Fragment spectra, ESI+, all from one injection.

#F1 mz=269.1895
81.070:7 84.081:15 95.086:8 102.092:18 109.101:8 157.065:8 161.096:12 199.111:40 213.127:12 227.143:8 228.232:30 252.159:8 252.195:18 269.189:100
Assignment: Low-mass fragments fit 109.101 C8H13+, 95.086 C7H11+. tR 31.7 min.

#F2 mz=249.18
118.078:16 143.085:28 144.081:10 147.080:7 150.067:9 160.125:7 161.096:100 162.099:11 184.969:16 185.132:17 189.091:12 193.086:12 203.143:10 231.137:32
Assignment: Not annotated. tR 31.7 min.

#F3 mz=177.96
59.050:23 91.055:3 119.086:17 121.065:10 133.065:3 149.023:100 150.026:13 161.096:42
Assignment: Unassigned. tR 31.7 min.

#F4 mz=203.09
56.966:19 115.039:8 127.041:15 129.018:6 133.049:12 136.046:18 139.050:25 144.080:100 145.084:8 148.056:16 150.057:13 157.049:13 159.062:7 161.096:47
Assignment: Low-mass fragments fit 157.049 C7H9O4+, 133.049 C5H9O4+, 129.018 C5H5O4+, 115.039 C5H7O3+. tR 31.7 min.

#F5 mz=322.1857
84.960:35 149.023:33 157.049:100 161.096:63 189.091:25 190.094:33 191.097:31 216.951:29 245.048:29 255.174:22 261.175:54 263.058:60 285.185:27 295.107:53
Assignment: No annotation. tR 31.7 min.

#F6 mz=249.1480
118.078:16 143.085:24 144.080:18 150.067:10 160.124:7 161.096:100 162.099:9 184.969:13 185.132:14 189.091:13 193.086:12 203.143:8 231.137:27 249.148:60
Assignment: Low-mass fragments fit 143.085 C11H11+. tR 31.7 min.

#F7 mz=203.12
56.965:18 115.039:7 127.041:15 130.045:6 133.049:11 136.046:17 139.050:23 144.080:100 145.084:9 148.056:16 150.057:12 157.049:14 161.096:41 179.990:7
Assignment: Unknown. tR 31.7 min.

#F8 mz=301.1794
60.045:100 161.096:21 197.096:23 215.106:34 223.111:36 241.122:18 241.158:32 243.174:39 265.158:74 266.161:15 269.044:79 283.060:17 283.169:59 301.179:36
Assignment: No confident match or formula. tR 31.7 min.

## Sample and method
Source: Aspergillus wentii
Mass spectrometer: Q Exactive
Study: FAC-MS A terreus
